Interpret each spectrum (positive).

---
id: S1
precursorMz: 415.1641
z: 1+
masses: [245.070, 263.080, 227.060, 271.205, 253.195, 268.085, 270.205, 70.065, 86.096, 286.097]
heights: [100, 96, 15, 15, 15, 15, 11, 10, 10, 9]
Reads as metal adduct ion. Estimated probability 0.54. Elutes at 233 s.

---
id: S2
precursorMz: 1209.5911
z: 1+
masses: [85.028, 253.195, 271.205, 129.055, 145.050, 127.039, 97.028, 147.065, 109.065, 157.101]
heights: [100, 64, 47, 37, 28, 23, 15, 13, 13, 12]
Tentatively CC1CCC2(OC1)OC1CC3C4CC=C5CC(OC6OC(CO)C(OC7OC(CO)C(O)C(OC8OC(COC9OC(CO)C(O)C(O)C9O)C(O)C(O)C8O)C7O)C(O)C6OC6OC(C)C(O)C(O)C6O)CCC5(C)C4CCC3(C)C1C2C or a related isomer (C57H92O27, [M+H]+). Estimated probability 0.52. Elutes at 233 s.
Assigned peaks: 85.028 C4H5O2+ | 97.028 C5H5O2+ | 109.065 C7H9O+ | 127.039 C6H7O3+ | 129.055 C6H9O3+ | 145.050 C6H9O4+ | 147.065 C6H11O4+ | 157.101 C12H13+ | 253.195 C19H25+ | 271.205 C19H27O+

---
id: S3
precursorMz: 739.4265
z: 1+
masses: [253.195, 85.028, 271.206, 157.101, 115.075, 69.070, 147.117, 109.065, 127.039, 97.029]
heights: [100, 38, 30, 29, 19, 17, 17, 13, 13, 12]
Tentatively Funkioside C, CC1CCC2(OC1)OC1CC3C4CC=C5CC(OC6OC(CO)C(OC7OC(CO)C(O)C(O)C7O)C(O)C6O)CCC5(C)C4CCC3(C)C1C2C or a related isomer (C39H62O13, [M+H]+). Estimated probability 0.52. Elutes at 233 s.
Possible structures (probability): Melongoside F, CC1CCC2(OC1)OC1CC3C4CC=C5CC(OC6OC(CO)C(O)C(O)C6OC6OC(CO)C(O)C(O)C6O)CCC5(C)C4CCC3(C)C1C2C as [M+H]+ 0.10 | Funkioside C, CC1CCC2(OC1)OC1CC3C4CC=C5CC(OC6OC(CO)C(OC7OC(CO)C(O)C(O)C7O)C(O)C6O)CCC5(C)C4CCC3(C)C1C2C as [M+H]+ 0.05 | CC(CCC1(O)OC2CC3C4CC=C5CC(OC6OC(CO)C(O)C(O)C6O)CCC5(C)C4CCC3(C)C2C1C)COC1OC(CO)C(O)C(O)C1O as [M+H-H2O]+ 0.05 | none of these 0.80
Assigned peaks: 69.070 C5H9+ | 85.028 C4H5O2+ | 97.029 C5H5O2+ | 109.065 C7H9O+ | 115.075 C6H11O2+ | 127.039 C6H7O3+ | 147.117 C11H15+ | 157.101 C12H13+ | 253.195 C19H25+ | 271.206 C19H27O+

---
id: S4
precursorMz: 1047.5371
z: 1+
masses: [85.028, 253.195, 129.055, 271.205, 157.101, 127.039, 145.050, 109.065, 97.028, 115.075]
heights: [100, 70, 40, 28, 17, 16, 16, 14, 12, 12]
Likely formula C51H84O23 ([M+H-H2O]+, ion C51H83O22+). Estimated probability 0.91. Elutes at 236 s.
Possible structures for C51H84O23 [M+H-H2O]+ (probability): CC(CCC1(O)OC2CC3C4CC=C5CC(OC6OC(COC7OC(CO)C(O)C(O)C7O)C(O)C(O)C6OC6OC(C)C(O)C(O)C6O)CCC5(C)C4CCC3(C)C2C1C)COC1OC(CO)C(O)C(O)C1O 0.07 | Protodeltonin, CC(CCC1(O)OC2CC3C4CC=C5CC(OC6OC(CO)C(OC7OC(CO)C(O)C(O)C7O)C(O)C6OC6OC(C)C(O)C(O)C6O)CCC5(C)C4CCC3(C)C2C1C)COC1OC(CO)C(O)C(O)C1O 0.04 | none of these 0.89
Assigned peaks: 85.028 C4H5O2+ | 97.028 C5H5O2+ | 109.065 C7H9O+ | 115.075 C6H11O2+ | 127.039 C6H7O3+ | 129.055 C6H9O3+ | 145.050 C6H9O4+ | 157.101 C12H13+ | 253.195 C19H25+ | 271.205 C19H27O+

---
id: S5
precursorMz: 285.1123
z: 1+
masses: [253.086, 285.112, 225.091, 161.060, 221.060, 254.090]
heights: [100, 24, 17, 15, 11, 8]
[M+H-H2O]+ of C17H18O5; best candidate, uncertain: guaiacyl chalcone, COc1cc(C=CC(O)c2ccc(O)c(OC)c2)ccc1O. Estimated probability 0.53. Elutes at 241 s.
Possible structures (probability): guaiacyl chalcone, COc1cc(C=CC(O)c2ccc(O)c(OC)c2)ccc1O as [M+H-H2O]+ 0.53 | COc1cc(C=C=Cc2ccc(O)c(OC)c2)ccc1O as [M+H]+ 0.04 | none of these 0.43
Assigned peaks: 161.060 C10H9O2+ | 221.060 C15H9O2+ loss of C2H8O2 | 225.091 C15H13O2+ loss of C2H4O2 | 253.086 C16H13O3+ loss of CH4O | 285.112 C17H17O4+ (precursor)

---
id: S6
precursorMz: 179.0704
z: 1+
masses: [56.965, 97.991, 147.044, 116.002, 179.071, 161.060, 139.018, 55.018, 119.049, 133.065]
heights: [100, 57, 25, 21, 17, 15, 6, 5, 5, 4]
Ion formula C10H11O3+; adduct and structure open. Some main peaks are unassigned, so the spectrum may be mixed. Elutes at 242 s.

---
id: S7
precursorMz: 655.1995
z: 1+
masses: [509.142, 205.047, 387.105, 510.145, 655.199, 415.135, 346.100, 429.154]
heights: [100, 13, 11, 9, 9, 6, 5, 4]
Tentative composition C31H36NaO14+. Estimated probability 0.74. Elutes at 243 s.
Assigned peaks: 205.047 C9H10NaO4+ | 387.105 C18H20NaO8+ | 415.135 C20H24NaO8+ | 429.154 C23H25O8+ | 509.142 C25H26NaO10+ | 655.199 C31H36NaO14+ (precursor)

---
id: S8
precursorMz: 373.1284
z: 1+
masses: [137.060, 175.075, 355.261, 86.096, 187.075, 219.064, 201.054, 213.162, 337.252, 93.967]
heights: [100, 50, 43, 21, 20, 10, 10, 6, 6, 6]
Fragments with one fitting formula: 137.060 C8H9O2+, 86.096 C5H12N+. Elutes at 249 s.

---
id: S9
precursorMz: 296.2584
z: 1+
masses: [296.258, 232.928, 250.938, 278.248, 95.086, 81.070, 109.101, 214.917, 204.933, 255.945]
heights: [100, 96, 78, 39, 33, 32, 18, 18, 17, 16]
Neutral losses: H2O to 278.248. Fragments with one fitting formula: 109.101 C8H13+, 95.086 C7H11+, 81.070 C6H9+. Elutes at 250 s.

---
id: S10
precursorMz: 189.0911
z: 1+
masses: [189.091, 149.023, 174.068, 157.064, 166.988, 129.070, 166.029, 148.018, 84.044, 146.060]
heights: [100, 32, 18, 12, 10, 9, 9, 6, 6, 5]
Tentative composition C12H13O2+. Elutes at 250 s.

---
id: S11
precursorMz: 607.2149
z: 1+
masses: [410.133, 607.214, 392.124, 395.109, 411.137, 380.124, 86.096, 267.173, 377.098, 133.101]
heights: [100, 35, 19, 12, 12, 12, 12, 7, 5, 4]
Fragments with one fitting formula: 86.096 C5H12N+. Elutes at 251 s.

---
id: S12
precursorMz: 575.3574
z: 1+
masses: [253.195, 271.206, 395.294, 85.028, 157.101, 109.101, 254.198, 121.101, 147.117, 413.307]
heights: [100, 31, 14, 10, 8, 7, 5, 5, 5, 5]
Tentatively C=C1CCC2(OC1)OC1CC3C4CC=C5CC(OC6OC(CO)C(O)C(O)C6O)CCC5(C)C4CCC3(C)C1C2C or a related isomer (C33H50O8, [M+H]+). Estimated probability 0.52. Elutes at 260 s.
Possible structures for C33H50O8 [M+H]+ (probability): C=C1CCC2(OC1)OC1CC3C4CC=C5CC(OC6OC(CO)C(O)C(O)C6O)CCC5(C)C4CCC3(C)C1C2C 0.19 | none of these 0.81
Assigned peaks: 85.028 C4H5O2+ | 109.101 C8H13+ | 121.101 C9H13+ | 147.117 C11H15+ | 157.101 C12H13+ | 253.195 C19H25+ | 271.206 C19H27O+ | 395.294 C27H39O2+

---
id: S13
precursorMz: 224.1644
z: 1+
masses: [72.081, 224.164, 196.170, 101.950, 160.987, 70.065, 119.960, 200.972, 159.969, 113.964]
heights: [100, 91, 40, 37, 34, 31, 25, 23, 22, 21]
Ion formula C13H22NO2+; adduct and structure open. Some main peaks are unassigned, so the spectrum may be mixed. Elutes at 262 s.

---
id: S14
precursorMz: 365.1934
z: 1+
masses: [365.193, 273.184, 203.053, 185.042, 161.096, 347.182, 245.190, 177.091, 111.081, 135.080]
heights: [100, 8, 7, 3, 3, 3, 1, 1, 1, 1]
Tentative composition C18H30NaO6+. Estimated probability 0.78. Elutes at 279 s.
Assigned peaks: 111.081 C7H11O+ | 135.080 C9H11O+ | 161.096 C11H13O+ | 177.091 C11H13O2+ | 185.042 C6H10NaO5+ | 203.053 C6H12NaO6+ | 245.190 C17H25O+ | 273.184 C18H25O2+ loss of H5NaO4 | 347.182 C18H28NaO5+ loss of H2O | 365.193 C18H30NaO6+ (precursor)

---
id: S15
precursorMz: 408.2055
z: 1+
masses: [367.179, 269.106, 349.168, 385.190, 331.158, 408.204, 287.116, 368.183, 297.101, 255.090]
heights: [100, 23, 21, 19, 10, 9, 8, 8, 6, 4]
Ranked ion formulas (unconfirmed): C18H34NO7S+ 0.10. Elutes at 281 s.

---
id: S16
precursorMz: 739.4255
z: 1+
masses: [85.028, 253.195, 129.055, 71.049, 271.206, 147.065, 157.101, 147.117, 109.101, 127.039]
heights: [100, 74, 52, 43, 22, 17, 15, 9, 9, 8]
Tentatively CC1OC(OC2C(OC3CCC4(C)C(=CCC5C4CCC4(C)C5CC5OC6(CCC(CO)CO6)C(C)C54)C3)OC(CO)C(O)C2O)C(O)C(O)C1O or a related isomer (C39H62O13, [M+H]+). Estimated probability 0.52. Elutes at 282 s.
Assigned peaks: 71.049 C4H7O+ | 85.028 C4H5O2+ | 109.101 C8H13+ | 127.039 C6H7O3+ | 129.055 C6H9O3+ | 147.065 C6H11O4+ | 147.117 C11H15+ | 157.101 C12H13+ | 253.195 C19H25+ | 271.206 C19H27O+

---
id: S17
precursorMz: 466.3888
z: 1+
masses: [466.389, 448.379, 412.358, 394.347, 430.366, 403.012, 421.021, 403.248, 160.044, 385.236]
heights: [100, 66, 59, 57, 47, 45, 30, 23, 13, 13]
Ion formula C28H52NO4+; adduct and structure open. A better scan would help confirm this. Elutes at 285 s.

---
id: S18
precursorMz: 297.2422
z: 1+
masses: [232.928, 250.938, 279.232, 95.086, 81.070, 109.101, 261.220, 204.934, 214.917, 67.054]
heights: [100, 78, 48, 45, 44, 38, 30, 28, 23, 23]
Ion formula C18H33O3+; adduct and structure open. Estimated probability 0.97. Elutes at 290 s.
Assigned peaks: 67.054 C5H7+ | 81.070 C6H9+ | 95.086 C7H11+ | 109.101 C8H13+ | 261.220 C18H29O+ loss of 2 H2O | 279.232 C18H31O2+ loss of H2O

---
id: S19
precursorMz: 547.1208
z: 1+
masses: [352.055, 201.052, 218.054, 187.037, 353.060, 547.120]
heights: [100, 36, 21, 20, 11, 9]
Likely formula C27H24O11 ([M+Na]+, ion C27H24NaO11+). Another ion of the same compound would help confirm this. Estimated probability 0.76. Elutes at 298 s.
Assigned peaks: 187.037 C9H8NaO3+ | 201.052 C10H10NaO3+ | 218.054 C10H11NaO4+• | 352.055 C17H13NaO7+• | 547.120 C27H24NaO11+ (precursor)

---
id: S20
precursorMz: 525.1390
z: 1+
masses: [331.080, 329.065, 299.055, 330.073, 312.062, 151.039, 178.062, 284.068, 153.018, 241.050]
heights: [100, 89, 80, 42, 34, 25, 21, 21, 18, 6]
Likely formula C27H24O11 ([M+H]+, ion C27H25O11+). Estimated probability 0.80. Elutes at 298 s.
Possible structures for C27H24O11 [M+H]+ (probability): COc1cc(C(=O)C(CO)Oc2c(OC)cc(-c3cc(=O)c4c(O)cc(O)cc4o3)cc2OC)ccc1O (in silico) 0.20 | none of these 0.80
Assigned peaks: 151.039 C8H7O3+ | 153.018 C7H5O4+ | 178.062 C10H10O3+• | 241.050 C14H9O4+ | 284.068 C16H12O5+• | 299.055 C16H11O6+ | 312.062 C17H12O6+• | 329.065 C17H13O7+ | 330.073 C17H14O7+• | 331.080 C17H15O7+

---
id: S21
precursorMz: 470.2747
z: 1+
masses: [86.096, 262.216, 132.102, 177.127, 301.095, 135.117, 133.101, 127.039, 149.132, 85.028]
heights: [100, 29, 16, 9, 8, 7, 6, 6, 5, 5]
Tentative composition C24H40NO8+. Estimated probability 0.74. Elutes at 304 s.
Assigned peaks: 85.028 C4H5O2+ | 86.096 C5H12N+ | 127.039 C6H7O3+ | 132.102 C6H14NO2+ | 133.101 C10H13+ | 135.117 C10H15+ | 149.132 C11H17+ | 177.127 C12H17O+ | 262.216 C17H28NO+

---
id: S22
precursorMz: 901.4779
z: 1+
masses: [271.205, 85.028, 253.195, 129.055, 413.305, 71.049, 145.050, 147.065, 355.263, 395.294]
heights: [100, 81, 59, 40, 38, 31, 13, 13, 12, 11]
Tentatively CC1OC(OC2C(OC3CCC4(C)C(=CCC5C4CCC4(C)C5CC5OC6(CCC(CO)CO6)C(C)C54)C3)OC(CO)C(OC3OC(CO)C(O)C(O)C3O)C2O)C(O)C(O)C1O or a related isomer (C45H72O18, [M+H]+). Estimated probability 0.52. Elutes at 305 s.
Assigned peaks: 71.049 C4H7O+ | 85.028 C4H5O2+ | 129.055 C6H9O3+ | 145.050 C6H9O4+ | 147.065 C6H11O4+ | 253.195 C19H25+ | 271.205 C19H27O+ | 355.263 C24H35O2+ | 395.294 C27H39O2+ | 413.305 C27H41O3+

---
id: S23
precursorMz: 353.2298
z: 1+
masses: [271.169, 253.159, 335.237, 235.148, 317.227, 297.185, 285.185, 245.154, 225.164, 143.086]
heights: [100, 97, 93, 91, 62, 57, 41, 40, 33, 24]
Tentative composition C18H34NaO5+. Another ion of the same compound would help confirm this. Elutes at 311 s.

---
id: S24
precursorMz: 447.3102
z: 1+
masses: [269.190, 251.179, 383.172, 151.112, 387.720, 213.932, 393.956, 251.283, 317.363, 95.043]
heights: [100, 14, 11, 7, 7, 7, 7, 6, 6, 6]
Tentative composition C27H43O5+. Likely class: Steroids and steroid derivatives. Estimated probability 0.71. Elutes at 320 s.
Possible structures for C27H42O5 [M+H]+ (probability): Cepagenin, CC1COC2(CC1O)OC1CC3C4CC=C5CC(O)CC(O)C5(C)C4CCC3(C)C1C2C 0.11 | CC1C2C(CC3C4CC=C5CC(O)CC(O)C5(C)C4CCC32C)OC12CCC(C)(O)CO2 0.04 | none of these 0.85
Assigned peaks: 151.112 C10H15O+ | 269.190 C19H25O+

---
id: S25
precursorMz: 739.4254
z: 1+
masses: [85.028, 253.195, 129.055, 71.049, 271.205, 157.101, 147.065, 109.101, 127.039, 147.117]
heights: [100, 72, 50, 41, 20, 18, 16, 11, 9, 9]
Tentatively CC1OC(OC2C(OC3CCC4(C)C(=CCC5C4CCC4(C)C5CC5OC6(CCC(CO)CO6)C(C)C54)C3)OC(CO)C(O)C2O)C(O)C(O)C1O or a related isomer (C39H62O13, [M+H]+). Estimated probability 0.52. Elutes at 320 s.
Assigned peaks: 71.049 C4H7O+ | 85.028 C4H5O2+ | 109.101 C8H13+ | 127.039 C6H7O3+ | 129.055 C6H9O3+ | 147.065 C6H11O4+ | 147.117 C11H15+ | 157.101 C12H13+ | 253.195 C19H25+ | 271.205 C19H27O+

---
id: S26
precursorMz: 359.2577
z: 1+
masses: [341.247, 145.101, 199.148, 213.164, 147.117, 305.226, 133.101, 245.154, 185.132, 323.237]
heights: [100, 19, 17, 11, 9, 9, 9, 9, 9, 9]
Likely Norcholic acid, CC(CC(=O)O)C1CCC2C3C(O)CC4CC(O)CCC4(C)C3CC(O)C12C (C23H38O5, [M+H-2H2O]+). Estimated probability 0.74. Elutes at 324 s.
Possible structures for C23H38O5 [M+H-2H2O]+ (probability): Norcholic acid, CC(CC(=O)O)C1CCC2C3C(O)CC4CC(O)CCC4(C)C3CC(O)C12C 0.74 | Noravicholic acid, CC(CC(=O)O)C1C(O)CC2C3C(O)CC4CC(O)CCC4(C)C3CCC21C 0.05 | none of these 0.21
Assigned peaks: 133.101 C10H13+ | 145.101 C11H13+ | 147.117 C11H15+ | 185.132 C14H17+ | 199.148 C15H19+ | 213.164 C16H21+ | 245.154 C16H21O2+ | 305.226 C23H29+ loss of 3 H2O | 323.237 C23H31O+ loss of 2 H2O | 341.247 C23H33O2+ loss of H2O

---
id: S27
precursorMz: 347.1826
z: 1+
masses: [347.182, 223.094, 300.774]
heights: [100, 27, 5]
Tentative composition C18H28NaO5+. A better scan would help confirm this. Estimated probability 0.88. Elutes at 331 s.
Assigned peaks: 223.094 C10H16NaO4+ | 347.182 C18H28NaO5+ (precursor)

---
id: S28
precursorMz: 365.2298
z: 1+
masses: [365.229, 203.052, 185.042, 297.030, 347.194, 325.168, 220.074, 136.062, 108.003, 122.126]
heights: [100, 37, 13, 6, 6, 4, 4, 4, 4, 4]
Ion formula C19H34NaO5+; adduct and structure open. Another ion of the same compound would help confirm this. Elutes at 332 s.

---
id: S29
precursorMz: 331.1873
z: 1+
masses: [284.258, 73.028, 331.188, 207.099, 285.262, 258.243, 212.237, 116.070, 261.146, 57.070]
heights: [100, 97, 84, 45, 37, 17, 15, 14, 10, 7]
Fragments with one fitting formula: 116.070 C5H10NO2+, 73.028 C3H5O2+, 57.070 C4H9+. Elutes at 344 s.

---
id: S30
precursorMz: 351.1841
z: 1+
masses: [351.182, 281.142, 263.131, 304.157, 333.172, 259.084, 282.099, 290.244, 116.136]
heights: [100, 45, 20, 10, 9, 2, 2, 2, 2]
Ranked ion formulas (unconfirmed): C19H28ClN2O2+ 0.08. Elutes at 354 s.

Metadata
Source given for the study: Mammalia
Mass spectrometer: Q Exactive
This injection: method: LC-MS/MS, Q Exactive, DDA; material: in vitro digested food; extract: 50% methanol
Title: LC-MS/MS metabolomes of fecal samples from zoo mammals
Tags: Feces
Repository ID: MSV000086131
